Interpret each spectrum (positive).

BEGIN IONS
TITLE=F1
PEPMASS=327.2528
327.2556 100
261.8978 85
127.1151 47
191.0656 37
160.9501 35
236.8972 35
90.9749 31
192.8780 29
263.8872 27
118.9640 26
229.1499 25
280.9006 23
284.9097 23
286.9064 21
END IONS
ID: The ion is C19H35O4+. This scan alone may not settle the call. Much of the strong signal is not assigned to this ion. Retention time: 9.8 min.

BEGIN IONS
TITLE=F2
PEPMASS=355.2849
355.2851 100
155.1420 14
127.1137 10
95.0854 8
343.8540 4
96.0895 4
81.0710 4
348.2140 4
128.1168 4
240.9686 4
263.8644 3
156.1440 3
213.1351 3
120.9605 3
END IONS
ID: Tentative composition C21H39O4+. Retention time: 9.8 min.

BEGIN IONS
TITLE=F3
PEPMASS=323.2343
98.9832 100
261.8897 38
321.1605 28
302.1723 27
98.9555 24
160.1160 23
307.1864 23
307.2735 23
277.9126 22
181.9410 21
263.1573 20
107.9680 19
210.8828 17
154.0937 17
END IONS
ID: Tentative composition C16H36O4P+. Much of the strong signal is not assigned to this ion. Retention time: 8.9 min.

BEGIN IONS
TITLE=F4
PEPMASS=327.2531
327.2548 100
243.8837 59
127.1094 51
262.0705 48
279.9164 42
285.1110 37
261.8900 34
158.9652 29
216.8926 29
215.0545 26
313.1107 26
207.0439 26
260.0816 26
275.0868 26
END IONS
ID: Tentative composition C19H35O4+. The call may need more than this one scan. Much of the strong signal is not assigned to this ion. Retention time: 9.3 min.

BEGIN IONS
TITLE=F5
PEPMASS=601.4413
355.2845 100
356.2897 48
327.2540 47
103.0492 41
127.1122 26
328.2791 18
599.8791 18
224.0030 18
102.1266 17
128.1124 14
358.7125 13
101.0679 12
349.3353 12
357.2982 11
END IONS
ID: By mass alone: 103.0492 C3H7N2O2+, 102.1266 C6H16N+. Retention time: 9.8 min.

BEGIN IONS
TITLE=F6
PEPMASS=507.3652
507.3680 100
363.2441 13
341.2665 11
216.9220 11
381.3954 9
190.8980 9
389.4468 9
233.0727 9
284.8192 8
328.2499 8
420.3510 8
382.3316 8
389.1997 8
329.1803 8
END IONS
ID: Tentative composition C28H52NaO6+. Another ion of the same compound would help confirm this. Retention time: 9.5 min.

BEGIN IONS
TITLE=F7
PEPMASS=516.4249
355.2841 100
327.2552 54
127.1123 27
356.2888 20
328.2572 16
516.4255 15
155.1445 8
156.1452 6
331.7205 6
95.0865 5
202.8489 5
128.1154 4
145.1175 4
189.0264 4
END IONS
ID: Tentative composition C29H58NO6+. This scan alone may not settle the call. Confidence 0.73. Retention time: 9.7 min.
Peak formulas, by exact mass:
- 95.0865: C7H11+
- 127.1123: C8H15O+
- 327.2552: C19H35O4+ (loss of C10H23NO2)
- 355.2841: C21H39O4+ (loss of C8H19NO2)
- 516.4255: precursor

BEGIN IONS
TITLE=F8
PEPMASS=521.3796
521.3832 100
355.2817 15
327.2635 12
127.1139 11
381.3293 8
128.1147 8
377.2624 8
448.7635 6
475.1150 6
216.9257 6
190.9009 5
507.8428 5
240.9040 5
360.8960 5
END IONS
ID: The ion is C29H54NaO6+. Another ion of the same compound would help confirm this. Retention time: 9.7 min.

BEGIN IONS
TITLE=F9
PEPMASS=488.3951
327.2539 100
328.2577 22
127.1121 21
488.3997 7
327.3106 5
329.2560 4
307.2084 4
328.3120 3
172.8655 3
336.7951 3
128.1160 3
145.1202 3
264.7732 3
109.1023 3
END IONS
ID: Tentative composition C27H54NO6+. Retention time: 9.2 min.
Peak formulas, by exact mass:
- 127.1121: C8H15O+
- 327.2539: C19H35O4+ (loss of C8H19NO2)
- 488.3997: precursor

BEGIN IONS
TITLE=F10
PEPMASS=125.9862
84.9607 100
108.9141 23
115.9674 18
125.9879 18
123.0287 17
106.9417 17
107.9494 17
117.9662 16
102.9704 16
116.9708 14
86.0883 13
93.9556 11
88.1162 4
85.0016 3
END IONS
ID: Probably not a sample metabolite as such: calcium adduct ion, CaC3H4NO2+. This scan alone may not settle the call. Confidence 0.64. Retention time: 10.0 min.

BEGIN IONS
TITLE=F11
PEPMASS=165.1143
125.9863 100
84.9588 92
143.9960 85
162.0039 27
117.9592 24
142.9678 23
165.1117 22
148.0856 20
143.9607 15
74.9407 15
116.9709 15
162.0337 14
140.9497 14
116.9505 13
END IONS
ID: Tentative composition C8H13N4+. This scan alone may not settle the call. Much of the strong signal is not assigned to this ion. Retention time: 10.0 min.

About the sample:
Organism listed for the study: Homo sapiens
Acquired on: maXis
Study design: Personal beauty products brought in by volunteers were analysed by LC-MS/MS to catalogue ingredients that later appear on skin. The products were sampled before the study (T0) and when volunteers returned to their normal routine (weeks 7-9). Each run is one product from one volunteer.
Sample metadata: method: UPLC-Q-TOF maXis positive mode; material: personal beauty product
Data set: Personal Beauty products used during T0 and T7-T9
